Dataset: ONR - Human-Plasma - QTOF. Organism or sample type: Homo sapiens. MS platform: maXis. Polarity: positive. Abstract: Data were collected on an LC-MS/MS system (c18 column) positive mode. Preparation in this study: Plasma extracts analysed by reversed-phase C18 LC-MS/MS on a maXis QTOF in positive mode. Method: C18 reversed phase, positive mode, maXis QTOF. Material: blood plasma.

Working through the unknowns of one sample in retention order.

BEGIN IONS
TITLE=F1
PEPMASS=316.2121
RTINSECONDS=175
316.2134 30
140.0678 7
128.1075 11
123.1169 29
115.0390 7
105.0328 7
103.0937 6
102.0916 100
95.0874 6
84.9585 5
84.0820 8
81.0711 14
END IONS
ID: Ion C16H30NO5+, likely [M+H]+ of C16H29NO5; structure open. (p = 0.90).
Peaks: m/z 316.2134 C16H30NO5+ (precursor) | m/z 128.1075 C7H14NO+ | m/z 123.1169 C9H15+ | m/z 115.0390 C5H7O3+ | m/z 105.0328 C7H5O+ | m/z 102.0916 C5H12NO+
Structure candidates for C16H29NO5 [M+H]+, most likely first: COC(=O)CCC(=O)OCCN1C(C)(C)CC(O)CC1(C)C 0.11 | CC1(C)CC(OC(=O)CCCC(=O)O)CC(C)(C)N1CCO (in silico) 0.03 | COC(=O)CCC(=O)OC1CC(C)(C)N(CCO)C(C)(C)C1 (in silico) 0.03 | none of these 0.83

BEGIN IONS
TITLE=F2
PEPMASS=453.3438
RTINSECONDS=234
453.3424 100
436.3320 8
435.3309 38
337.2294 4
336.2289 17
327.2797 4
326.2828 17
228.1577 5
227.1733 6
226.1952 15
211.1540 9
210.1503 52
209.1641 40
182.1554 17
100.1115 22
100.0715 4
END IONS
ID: Composition C24H45N4O4+; not identified further. This scan alone may not settle the call.

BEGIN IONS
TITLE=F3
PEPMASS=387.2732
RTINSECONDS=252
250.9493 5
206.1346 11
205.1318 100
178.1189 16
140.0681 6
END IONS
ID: Tentative composition C20H36N4NaO2+. (p = 0.78).
Peaks: m/z 205.1318 C10H18N2NaO+ | m/z 140.0681 C5H11NNaO2+

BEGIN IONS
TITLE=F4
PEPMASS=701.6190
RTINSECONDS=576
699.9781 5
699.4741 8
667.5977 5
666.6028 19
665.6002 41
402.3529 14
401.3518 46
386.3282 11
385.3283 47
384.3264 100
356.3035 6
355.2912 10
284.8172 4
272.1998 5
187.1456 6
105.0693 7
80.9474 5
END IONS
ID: Tentative composition C44H81N2O4+. (p = 0.67).
Peaks: m/z 665.6002 C44H77N2O2+ | m/z 401.3518 C26H45N2O+ | m/z 384.3264 C26H42NO+ | m/z 105.0693 C8H9+
Structure candidates for C44H80N2O4 [M+H]+, most likely first: CCCCCCC(O)CCCCCCCCCCC(=O)NCc1cccc(CNC(=O)CCCCCCCCCCC(O)CCCCCC)c1 0.28 | CCCCCCC(O)CCCCCCCCCCC(=O)NCc1ccc(CNC(=O)CCCCCCCCCCC(O)CCCCCC)cc1 0.17 | CCCCCCCC(O)CCCCCCCCCC(=O)NCc1cccc(CNC(=O)CCCCCCCCCC(O)CCCCCCC)c1 0.03 | none of these 0.52

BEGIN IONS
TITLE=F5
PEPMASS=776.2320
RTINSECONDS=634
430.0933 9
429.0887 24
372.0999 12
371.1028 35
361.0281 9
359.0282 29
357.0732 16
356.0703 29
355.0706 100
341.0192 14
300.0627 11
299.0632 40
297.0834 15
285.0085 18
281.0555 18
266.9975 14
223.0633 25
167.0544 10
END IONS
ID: Reads as siloxane background ion. (p = 0.95)

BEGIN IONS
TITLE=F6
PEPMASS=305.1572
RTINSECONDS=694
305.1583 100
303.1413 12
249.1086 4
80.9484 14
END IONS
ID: Tentative composition C12H26NaO7+.

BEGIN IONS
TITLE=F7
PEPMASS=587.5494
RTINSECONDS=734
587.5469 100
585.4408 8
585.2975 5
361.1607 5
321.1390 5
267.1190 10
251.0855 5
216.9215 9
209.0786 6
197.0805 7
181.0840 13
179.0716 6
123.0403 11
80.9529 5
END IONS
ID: Reads as inorganic or metal-containing ion. This scan alone may not settle the call. (p = 0.75)
